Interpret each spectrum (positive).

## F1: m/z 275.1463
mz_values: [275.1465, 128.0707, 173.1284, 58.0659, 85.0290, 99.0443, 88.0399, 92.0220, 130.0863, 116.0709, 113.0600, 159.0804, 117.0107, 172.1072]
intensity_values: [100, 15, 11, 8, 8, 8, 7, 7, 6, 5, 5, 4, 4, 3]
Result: Tentative composition C11H24NaO6+. This ion alone may not settle the call. Elutes at 1.8 min.

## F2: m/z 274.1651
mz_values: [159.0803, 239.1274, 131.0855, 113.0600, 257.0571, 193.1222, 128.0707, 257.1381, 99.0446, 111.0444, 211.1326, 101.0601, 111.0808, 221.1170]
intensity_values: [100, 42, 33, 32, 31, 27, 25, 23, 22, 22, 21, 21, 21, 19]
label: ["C11H11O+ loss of C2H13NO4", null, "C10H11+ loss of C3H13NO5", "C6H9O2+ loss of C7H15NO3", null, "C12H17O2+ loss of CH7NO3", null, null, "C5H7O2+ loss of C8H17NO3", "C6H7O2+ loss of C7H17NO3", "C12H19O3+ loss of CH5NO2", "C5H9O2+ loss of C8H15NO3", "C7H11O+ loss of C6H13NO4", "C13H17O3+ loss of 2 H2O + NH3"]
Result: Tentative composition C13H24NO5+. Elutes at 1.8 min.

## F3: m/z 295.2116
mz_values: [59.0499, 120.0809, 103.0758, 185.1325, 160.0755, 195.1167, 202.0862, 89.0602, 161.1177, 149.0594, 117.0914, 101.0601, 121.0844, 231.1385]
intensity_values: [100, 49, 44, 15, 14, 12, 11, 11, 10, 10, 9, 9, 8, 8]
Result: Low-mass fragments fit 161.1177 C8H17O3+, 120.0809 C8H10N+, 117.0914 C6H13O2+, 103.0758 C5H11O2+, 89.0602 C4H9O2+. Elutes at 1.9 min.

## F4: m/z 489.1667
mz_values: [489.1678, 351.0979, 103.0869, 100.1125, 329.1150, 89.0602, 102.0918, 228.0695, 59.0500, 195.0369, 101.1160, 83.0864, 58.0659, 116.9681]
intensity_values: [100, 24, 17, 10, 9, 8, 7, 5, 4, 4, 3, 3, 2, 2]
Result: Low-mass fragments fit 103.0869 C4H11N2O+, 102.0918 C5H12NO+, 100.1125 C6H14N+, 89.0602 C4H9O2+. Elutes at 2.0 min.

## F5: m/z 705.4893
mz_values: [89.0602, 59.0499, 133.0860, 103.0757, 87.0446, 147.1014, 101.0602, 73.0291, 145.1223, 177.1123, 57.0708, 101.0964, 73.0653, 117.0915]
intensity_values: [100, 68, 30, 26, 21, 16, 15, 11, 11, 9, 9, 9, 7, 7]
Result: Low-mass fragments fit 145.1223 C8H17O2+, 133.0860 C6H13O3+, 117.0915 C6H13O2+, 103.0757 C5H11O2+, 101.0964 C6H13O+, 101.0602 C5H9O2+, 89.0602 C4H9O2+, 87.0446 C4H7O2+, 73.0653 C4H9O+, 73.0291 C3H5O2+. Elutes at 2.1 min.

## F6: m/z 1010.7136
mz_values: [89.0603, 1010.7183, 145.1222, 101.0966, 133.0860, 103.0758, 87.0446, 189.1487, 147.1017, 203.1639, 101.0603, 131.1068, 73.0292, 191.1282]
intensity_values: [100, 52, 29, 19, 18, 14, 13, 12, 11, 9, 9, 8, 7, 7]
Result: Low-mass fragments fit 147.1017 C7H15O3+, 133.0860 C6H13O3+, 131.1068 C7H15O2+, 103.0758 C5H11O2+, 101.0966 C6H13O+, 101.0603 C5H9O2+, 89.0603 C4H9O2+, 87.0446 C4H7O2+, 73.0292 C3H5O2+. Elutes at 2.2 min.

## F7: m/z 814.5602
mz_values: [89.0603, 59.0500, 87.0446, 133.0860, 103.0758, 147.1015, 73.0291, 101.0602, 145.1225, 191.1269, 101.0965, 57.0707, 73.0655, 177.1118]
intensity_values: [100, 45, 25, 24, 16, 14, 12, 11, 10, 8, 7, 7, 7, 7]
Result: Low-mass fragments fit 147.1015 C7H15O3+, 145.1225 C8H17O2+, 133.0860 C6H13O3+, 103.0758 C5H11O2+, 101.0965 C6H13O+, 101.0602 C5H9O2+, 89.0603 C4H9O2+, 87.0446 C4H7O2+, 73.0655 C4H9O+, 73.0291 C3H5O2+. Elutes at 2.3 min.

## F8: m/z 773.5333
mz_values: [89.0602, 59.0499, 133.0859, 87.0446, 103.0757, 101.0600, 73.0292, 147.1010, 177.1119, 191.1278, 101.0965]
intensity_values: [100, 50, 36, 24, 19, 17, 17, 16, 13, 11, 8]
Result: Low-mass fragments fit 133.0859 C6H13O3+, 103.0757 C5H11O2+, 101.0965 C6H13O+, 101.0600 C5H9O2+, 89.0602 C4H9O2+, 87.0446 C4H7O2+. Elutes at 2.4 min.

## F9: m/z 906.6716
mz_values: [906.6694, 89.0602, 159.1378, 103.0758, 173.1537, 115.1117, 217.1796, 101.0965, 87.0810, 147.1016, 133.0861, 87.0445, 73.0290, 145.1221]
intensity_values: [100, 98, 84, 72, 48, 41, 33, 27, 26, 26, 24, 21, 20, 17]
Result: Low-mass fragments fit 147.1016 C7H15O3+, 133.0861 C6H13O3+, 115.1117 C7H15O+, 103.0758 C5H11O2+, 101.0965 C6H13O+, 89.0602 C4H9O2+, 87.0810 C5H11O+, 87.0445 C4H7O2+, 73.0290 C3H5O2+. Elutes at 3.0 min.

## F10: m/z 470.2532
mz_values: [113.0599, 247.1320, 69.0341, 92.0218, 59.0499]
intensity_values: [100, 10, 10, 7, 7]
label: ["C6H9O2+", null, "C4H5O+", null, "C3H7O+"]
Result: Likely formula C27H32O6 ([M+NH4]+, ion C27H36NO6+). Class: Benzene and substituted derivatives. Elutes at 3.3 min.
Chance of each structure for C27H32O6 [M+NH4]+: 0.48 C=C(C)C(=O)OCCOc1ccc(C(C)(C)c2ccc(OCCOC(=O)C(=C)C)cc2)cc1 | 0.04 C=C(C)C(=O)OCCOc1ccc(C(C)(C)c2ccc(OC(C)OC(=O)C(=C)C)cc2)cc1 | 0.48 other

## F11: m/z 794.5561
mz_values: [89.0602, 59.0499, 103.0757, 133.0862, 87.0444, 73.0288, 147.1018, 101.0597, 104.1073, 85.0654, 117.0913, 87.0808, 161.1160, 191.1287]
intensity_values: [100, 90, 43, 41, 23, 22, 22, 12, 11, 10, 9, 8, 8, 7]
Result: Low-mass fragments fit 147.1018 C7H15O3+, 133.0862 C6H13O3+, 117.0913 C6H13O2+, 104.1073 C5H14NO+, 103.0757 C5H11O2+, 101.0597 C5H9O2+, 89.0602 C4H9O2+, 87.0808 C5H11O+, 87.0444 C4H7O2+, 85.0654 C5H9O+, 73.0288 C3H5O2+. Elutes at 3.3 min.

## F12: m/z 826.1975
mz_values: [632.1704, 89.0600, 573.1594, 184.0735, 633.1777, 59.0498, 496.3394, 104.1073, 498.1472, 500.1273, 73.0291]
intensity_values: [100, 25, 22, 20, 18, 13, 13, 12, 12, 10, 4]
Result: Low-mass fragments fit 104.1073 C5H14NO+, 89.0600 C4H9O2+, 59.0498 C3H7O+. Elutes at 3.8 min.

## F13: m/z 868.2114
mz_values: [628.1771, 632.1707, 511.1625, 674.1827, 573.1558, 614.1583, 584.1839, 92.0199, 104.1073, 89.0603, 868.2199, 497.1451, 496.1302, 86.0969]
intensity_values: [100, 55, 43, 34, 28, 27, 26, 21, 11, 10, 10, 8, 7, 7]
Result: Low-mass fragments fit 104.1073 C5H14NO+, 89.0603 C4H9O2+, 86.0969 C5H12N+. Elutes at 3.8 min.

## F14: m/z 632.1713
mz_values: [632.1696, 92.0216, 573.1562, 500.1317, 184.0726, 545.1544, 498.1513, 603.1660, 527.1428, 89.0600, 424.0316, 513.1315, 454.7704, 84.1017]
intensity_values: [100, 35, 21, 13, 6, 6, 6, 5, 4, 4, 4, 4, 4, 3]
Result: Precursor loses C5H8O4 to 500.1317. Low-mass fragments fit 89.0600 C4H9O2+. Elutes at 4.1 min.

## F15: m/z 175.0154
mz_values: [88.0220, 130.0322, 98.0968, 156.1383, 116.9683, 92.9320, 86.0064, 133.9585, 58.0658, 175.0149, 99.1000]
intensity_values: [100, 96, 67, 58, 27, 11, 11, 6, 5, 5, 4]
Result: Unknown. Elutes at 4.2 min.

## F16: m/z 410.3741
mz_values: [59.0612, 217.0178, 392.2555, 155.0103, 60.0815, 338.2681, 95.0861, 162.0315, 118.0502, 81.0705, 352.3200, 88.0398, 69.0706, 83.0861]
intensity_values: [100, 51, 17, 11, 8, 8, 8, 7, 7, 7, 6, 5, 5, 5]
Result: Low-mass fragments fit 118.0502 C4H8NO3+, 95.0861 C7H11+, 88.0398 C3H6NO2+, 81.0705 C6H9+, 69.0706 C5H9+, 60.0815 C3H10N+. Elutes at 4.3 min.

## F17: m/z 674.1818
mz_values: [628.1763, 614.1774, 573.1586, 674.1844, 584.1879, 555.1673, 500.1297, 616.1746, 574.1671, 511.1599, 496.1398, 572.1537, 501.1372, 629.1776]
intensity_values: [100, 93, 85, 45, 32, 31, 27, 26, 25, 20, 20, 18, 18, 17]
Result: Unknown. Elutes at 4.4 min.

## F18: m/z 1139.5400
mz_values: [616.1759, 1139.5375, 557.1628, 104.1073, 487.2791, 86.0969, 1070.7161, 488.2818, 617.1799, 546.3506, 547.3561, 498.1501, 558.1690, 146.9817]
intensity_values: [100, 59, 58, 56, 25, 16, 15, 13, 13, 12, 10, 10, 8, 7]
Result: Low-mass fragments fit 104.1073 C5H14NO+, 86.0969 C5H12N+. Elutes at 5.0 min.

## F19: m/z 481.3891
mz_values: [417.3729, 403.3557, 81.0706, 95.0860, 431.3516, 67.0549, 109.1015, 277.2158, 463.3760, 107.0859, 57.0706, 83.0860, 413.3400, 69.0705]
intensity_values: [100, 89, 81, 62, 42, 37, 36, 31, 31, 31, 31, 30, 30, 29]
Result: Low-mass fragments fit 109.1015 C8H13+, 107.0859 C8H11+, 95.0860 C7H11+, 83.0860 C6H11+, 81.0706 C6H9+, 69.0705 C5H9+, 67.0549 C5H7+. Elutes at 5.5 min.

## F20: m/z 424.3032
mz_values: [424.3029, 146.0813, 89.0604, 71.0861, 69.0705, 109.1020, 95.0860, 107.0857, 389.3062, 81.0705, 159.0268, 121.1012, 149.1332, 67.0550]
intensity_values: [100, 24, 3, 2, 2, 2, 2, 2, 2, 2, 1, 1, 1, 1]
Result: Low-mass fragments fit 149.1332 C11H17+, 146.0813 C6H12NO3+, 121.1012 C9H13+, 109.1020 C8H13+, 107.0857 C8H11+, 95.0860 C7H11+, 89.0604 C4H9O2+, 81.0705 C6H9+, 71.0861 C5H11+, 69.0705 C5H9+. Elutes at 5.9 min.

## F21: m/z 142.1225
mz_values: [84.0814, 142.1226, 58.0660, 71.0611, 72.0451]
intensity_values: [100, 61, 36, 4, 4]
label: ["C5H10N+ loss of C3H6O", "C8H16NO+ precursor", "C3H8N+ loss of C5H8O", null, "C3H6NO+ loss of C5H10"]
Result: Likely formula C8H15NO ([M+H]+, ion C8H16NO+). Elutes at 6.4 min.

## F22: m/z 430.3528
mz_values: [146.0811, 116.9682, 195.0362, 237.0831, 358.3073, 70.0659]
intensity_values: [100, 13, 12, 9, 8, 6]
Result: Candidate ion formulas, none certain: C24H48NO5+, score 0.83. Assuming C24H48NO5+: main product ions: 146.0811 C6H12NO3+, 70.0659 C4H8N+. Elutes at 7.6 min.

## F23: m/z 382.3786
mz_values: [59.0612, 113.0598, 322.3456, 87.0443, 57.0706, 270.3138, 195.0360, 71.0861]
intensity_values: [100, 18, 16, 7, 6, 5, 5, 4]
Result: Low-mass fragments fit 113.0598 C6H9O2+, 87.0443 C4H7O2+, 57.0706 C4H9+. Elutes at 8.2 min.

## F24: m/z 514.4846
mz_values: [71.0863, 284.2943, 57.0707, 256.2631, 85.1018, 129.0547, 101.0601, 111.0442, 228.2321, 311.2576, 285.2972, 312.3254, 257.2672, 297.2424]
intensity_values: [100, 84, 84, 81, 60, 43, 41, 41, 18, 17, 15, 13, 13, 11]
label: ["C5H11+", null, "C4H9+", null, "C6H13+", "C6H9O3+", "C5H9O2+", "C6H7O2+", "C14H30NO+", null, null, null, null, null]
Result: Tentative composition C31H64NO4+. This ion alone may not settle the call. Elutes at 8.6 min.

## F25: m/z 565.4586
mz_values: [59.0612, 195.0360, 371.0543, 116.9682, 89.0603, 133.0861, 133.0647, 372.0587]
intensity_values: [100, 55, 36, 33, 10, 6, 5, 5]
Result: Low-mass fragments fit 133.0861 C6H13O3+, 133.0647 C9H9O+, 89.0603 C4H9O2+. Elutes at 8.9 min.

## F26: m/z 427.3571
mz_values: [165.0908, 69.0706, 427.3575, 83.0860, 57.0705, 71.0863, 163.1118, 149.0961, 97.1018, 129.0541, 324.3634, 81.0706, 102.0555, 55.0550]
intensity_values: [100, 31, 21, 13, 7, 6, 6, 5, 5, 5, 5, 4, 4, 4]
label: ["C10H13O2+", "C5H9+", "C29H47O2+ precursor", "C6H11+", "C4H9+", "C5H11+", "C11H15O+", "C10H13O+", "C7H13+", null, null, "C6H9+", null, "C4H7+"]
Result: [M+H]+ of C29H46O2; a weak lead is CC(C)=CCCC(C)=CCCC(C)CCCC1(C)CCc2c(C)c(O)c(C)c(C)c2O1 or something close to it. Class: Prenol lipids. Elutes at 12.1 min.
Chance of each structure for C29H46O2 [M+H]+: 0.30 CC(C)=CCCC(C)=CCCC(C)CCCC1(C)CCc2c(C)c(O)c(C)c(C)c2O1 | 0.70 other

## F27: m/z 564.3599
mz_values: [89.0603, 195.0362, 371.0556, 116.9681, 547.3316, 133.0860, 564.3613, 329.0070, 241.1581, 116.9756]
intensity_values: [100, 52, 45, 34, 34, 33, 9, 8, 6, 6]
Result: [M+NH4]+ of C24H50O13; probably dodecaethylene glycol, OCCOCCOCCOCCOCCOCCOCCOCCOCCOCCOCCOCCO or a near isomer. Elutes at 12.9 min.

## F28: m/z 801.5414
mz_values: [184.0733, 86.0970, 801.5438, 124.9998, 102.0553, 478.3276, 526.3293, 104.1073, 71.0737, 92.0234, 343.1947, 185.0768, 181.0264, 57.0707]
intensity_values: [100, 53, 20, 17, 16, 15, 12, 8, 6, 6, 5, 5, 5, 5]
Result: Low-mass fragments fit 104.1073 C5H14NO+, 102.0553 C4H8NO2+, 86.0970 C5H12N+. Elutes at 13.8 min.

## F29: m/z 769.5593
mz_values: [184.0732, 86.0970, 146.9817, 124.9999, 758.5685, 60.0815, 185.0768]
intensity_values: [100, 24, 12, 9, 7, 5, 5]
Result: Low-mass fragments fit 86.0970 C5H12N+, 60.0815 C3H10N+. Elutes at 14.1 min.

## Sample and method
Organism or sample type: Homo sapiens
MS platform: Q-Exactive MS
Study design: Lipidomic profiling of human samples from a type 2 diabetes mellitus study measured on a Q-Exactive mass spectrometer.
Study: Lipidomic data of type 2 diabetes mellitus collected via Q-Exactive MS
